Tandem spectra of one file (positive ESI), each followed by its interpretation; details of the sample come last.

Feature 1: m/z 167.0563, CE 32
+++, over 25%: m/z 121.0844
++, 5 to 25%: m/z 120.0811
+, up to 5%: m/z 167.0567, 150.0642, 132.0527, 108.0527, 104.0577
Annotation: Ion formula C6H7N4O2+; adduct and structure open. A better scan would help confirm this. Much of the strong signal is not assigned to this ion. The spectrum may be mixed. It comes off at 3.4 min.

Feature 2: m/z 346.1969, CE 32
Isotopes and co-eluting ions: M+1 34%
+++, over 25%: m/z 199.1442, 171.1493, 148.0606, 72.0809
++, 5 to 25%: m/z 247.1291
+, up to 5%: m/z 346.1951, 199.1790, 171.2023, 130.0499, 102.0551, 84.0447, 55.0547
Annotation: [M+H]+ of C15H27N3O6; a weak lead is Val-Val-Glu, CC(C)C(N)C(=O)NC(C(=O)NC(CCC(=O)O)C(=O)O)C(C)C or something close to it. Likely class: Polypeptides. Confidence 0.65. It comes off at 3.4 min.
Candidates for C15H27N3O6 [M+H]+, with the chance of each: Val-Val-Glu, CC(C)C(N)C(=O)NC(C(=O)NC(CCC(=O)O)C(=O)O)C(C)C 0.65 | not listed 0.35

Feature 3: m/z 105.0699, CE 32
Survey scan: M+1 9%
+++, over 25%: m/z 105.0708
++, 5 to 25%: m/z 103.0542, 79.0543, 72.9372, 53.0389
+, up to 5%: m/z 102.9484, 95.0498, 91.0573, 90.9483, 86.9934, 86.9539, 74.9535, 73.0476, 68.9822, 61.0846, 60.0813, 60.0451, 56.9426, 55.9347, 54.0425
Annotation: Ion formula C8H9+; adduct and structure open. It comes off at 3.4 min.

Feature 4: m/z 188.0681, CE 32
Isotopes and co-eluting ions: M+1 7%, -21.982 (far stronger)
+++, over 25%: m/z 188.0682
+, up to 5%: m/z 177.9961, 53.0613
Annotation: Ion formula C9H11NNaO2+; adduct and structure open. Another ion of the same compound would help confirm this. It comes off at 3.4 min.

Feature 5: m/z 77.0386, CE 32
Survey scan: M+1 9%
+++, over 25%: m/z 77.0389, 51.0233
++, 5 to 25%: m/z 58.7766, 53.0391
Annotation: Ion formula C6H5+; adduct and structure open. Confidence 0.91. It comes off at 3.4 min.

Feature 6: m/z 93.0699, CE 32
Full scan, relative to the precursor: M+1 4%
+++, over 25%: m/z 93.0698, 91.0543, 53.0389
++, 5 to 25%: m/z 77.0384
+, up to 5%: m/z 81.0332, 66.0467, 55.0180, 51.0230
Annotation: Ion formula C7H9+; adduct and structure open. It comes off at 3.4 min.

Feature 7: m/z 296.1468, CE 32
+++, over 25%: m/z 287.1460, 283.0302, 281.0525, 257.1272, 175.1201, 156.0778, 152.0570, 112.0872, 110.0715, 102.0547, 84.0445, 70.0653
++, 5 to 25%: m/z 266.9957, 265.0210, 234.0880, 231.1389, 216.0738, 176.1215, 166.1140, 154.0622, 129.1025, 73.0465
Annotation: Ion formula C13H23NNaO5+; adduct and structure open. Another ion of the same compound would help confirm this. The spectrum may be mixed. It comes off at 3.3 min.

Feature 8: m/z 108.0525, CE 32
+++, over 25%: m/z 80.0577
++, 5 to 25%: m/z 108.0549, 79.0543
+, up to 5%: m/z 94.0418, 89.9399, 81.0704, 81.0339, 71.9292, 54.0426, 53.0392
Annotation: Precursor loses CO to 80.0577. It comes off at 3.4 min.

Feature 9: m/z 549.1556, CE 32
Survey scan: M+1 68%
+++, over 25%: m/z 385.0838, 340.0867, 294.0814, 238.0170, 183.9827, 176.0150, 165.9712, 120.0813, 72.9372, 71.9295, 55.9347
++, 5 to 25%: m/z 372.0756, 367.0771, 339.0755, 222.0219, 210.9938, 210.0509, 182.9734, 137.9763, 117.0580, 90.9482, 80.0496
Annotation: Fragments with one fitting formula: 120.0813 C8H10N+, 80.0496 C5H6N+. Often a marker: 120.0813 (phenylalanine immonium); isomers are possible. It comes off at 3.4 min.

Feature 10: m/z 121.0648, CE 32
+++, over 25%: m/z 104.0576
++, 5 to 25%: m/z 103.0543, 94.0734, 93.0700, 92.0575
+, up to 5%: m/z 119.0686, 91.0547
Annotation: Ion formula C8H9O+; adduct and structure open. The spectrum may be mixed. It comes off at 3.4 min.

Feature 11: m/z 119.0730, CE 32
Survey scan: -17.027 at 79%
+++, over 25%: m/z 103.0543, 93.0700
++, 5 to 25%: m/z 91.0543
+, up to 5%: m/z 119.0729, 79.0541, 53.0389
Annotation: Fragments with one fitting formula: 103.0543 C8H7+, 91.0543 C7H7+. It comes off at 3.4 min.

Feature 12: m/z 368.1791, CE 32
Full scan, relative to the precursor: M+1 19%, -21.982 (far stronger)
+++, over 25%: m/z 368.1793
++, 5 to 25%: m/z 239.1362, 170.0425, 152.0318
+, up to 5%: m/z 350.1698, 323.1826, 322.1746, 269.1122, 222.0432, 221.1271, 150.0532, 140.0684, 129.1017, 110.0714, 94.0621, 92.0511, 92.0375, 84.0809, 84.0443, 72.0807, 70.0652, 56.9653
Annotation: Precursor loses H2O to 350.1698, C5H7NO3 to 239.1362. Best ion formula, uncertain: C15H27N3NaO6+. Confidence 0.73. It comes off at 3.4 min.

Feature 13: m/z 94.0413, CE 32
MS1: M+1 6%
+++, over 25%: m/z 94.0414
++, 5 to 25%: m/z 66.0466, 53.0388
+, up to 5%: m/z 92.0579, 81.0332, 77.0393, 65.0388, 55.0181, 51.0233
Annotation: Precursor loses CO to 66.0466. Fragments with one fitting formula: 81.0332 C5H5O+, 65.0388 C5H5+, 53.0388 C4H5+. It comes off at 3.4 min.

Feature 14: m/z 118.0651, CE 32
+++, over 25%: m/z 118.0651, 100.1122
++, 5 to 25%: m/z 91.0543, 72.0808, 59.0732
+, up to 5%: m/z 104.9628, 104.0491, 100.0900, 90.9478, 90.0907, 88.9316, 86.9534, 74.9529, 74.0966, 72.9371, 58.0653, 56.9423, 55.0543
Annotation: Precursor loses HCN to 91.0543. Ion formula C8H8N+; adduct and structure open. The spectrum may be mixed. It comes off at 3.4 min.

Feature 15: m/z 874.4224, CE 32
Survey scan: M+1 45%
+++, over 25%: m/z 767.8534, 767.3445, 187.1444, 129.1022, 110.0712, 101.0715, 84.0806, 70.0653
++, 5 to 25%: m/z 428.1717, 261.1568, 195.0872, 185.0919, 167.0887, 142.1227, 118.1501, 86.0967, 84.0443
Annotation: Fragments with one fitting formula: 129.1022 C6H13N2O+, 110.0712 C5H8N3+, 70.0653 C4H8N+. Often a marker: 110.0712 (histidine immonium), 70.0653 (proline immonium); isomers are possible. It comes off at 3.3 min.

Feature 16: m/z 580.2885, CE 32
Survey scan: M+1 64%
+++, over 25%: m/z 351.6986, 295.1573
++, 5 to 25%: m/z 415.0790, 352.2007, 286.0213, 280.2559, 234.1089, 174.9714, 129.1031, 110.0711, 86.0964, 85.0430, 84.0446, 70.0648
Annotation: Fragments with one fitting formula: 110.0711 C5H8N3+, 86.0964 C5H12N+, 84.0446 C4H6NO+. Often a marker: 110.0711 (histidine immonium), 84.0446 (glutamate or glutamine fragment); isomers are possible. It comes off at 3.4 min.

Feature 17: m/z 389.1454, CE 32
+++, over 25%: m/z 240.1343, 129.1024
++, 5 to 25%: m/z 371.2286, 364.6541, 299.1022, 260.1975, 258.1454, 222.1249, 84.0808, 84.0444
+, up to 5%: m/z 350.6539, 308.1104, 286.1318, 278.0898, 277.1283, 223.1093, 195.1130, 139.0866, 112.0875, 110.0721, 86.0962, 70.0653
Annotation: Ion C18H21N4O6+, likely [M+H]+ of C18H20N4O6; structure open. A better scan would help confirm this. Confidence 0.79. It comes off at 3.3 min.

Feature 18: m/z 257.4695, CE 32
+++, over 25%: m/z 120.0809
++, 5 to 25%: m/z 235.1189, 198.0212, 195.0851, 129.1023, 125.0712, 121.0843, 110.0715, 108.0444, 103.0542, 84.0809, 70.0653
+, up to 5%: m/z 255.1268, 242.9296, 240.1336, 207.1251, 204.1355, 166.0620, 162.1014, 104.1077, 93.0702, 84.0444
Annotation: Not annotated. It comes off at 3.4 min.

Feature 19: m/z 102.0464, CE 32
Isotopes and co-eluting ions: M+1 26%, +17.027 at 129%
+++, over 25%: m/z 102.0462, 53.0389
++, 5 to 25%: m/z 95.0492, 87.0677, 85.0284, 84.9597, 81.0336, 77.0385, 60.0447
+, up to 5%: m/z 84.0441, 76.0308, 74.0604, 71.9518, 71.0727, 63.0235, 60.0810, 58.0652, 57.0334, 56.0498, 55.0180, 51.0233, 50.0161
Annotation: Not annotated. It comes off at 3.4 min.

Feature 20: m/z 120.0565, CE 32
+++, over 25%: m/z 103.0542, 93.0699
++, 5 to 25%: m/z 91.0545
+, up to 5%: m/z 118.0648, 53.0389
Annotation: Fragments with one fitting formula: 103.0542 C8H7+, 91.0545 C7H7+. The spectrum may be mixed. It comes off at 3.4 min.

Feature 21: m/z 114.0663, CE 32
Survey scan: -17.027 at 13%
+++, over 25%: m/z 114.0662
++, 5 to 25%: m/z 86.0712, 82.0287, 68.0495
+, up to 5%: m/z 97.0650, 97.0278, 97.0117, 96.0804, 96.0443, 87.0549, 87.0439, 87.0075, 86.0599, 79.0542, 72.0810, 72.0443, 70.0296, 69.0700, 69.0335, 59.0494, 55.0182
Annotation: Precursor loses CO to 86.0712. [M+H]+ of C4H7N3O; probably Creatinine, CN1CC(=O)NC1=N or a near isomer. It comes off at 3.4 min.

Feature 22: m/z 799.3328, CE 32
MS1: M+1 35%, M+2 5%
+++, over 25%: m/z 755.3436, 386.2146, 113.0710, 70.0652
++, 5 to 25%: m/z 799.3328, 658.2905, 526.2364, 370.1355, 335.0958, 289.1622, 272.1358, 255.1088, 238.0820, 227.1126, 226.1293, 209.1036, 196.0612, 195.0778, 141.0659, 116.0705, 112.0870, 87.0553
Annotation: Precursor loses CO2 to 755.3436. Fragments with one fitting formula: 113.0710 C5H9N2O+, 112.0870 C5H10N3+, 70.0652 C4H8N+. Often a marker: 70.0652 (proline immonium); isomers are possible. It comes off at 3.4 min.

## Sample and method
Species: Homo sapiens
Instrument: Thermo Q Exactive HF-X Orbitrap
Study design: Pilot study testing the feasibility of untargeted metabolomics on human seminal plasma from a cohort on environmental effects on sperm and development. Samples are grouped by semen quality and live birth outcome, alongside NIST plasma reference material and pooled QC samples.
Birth outcome: Not-live birth
Material: seminal plasma
Clinical group: low semen quality
Sample: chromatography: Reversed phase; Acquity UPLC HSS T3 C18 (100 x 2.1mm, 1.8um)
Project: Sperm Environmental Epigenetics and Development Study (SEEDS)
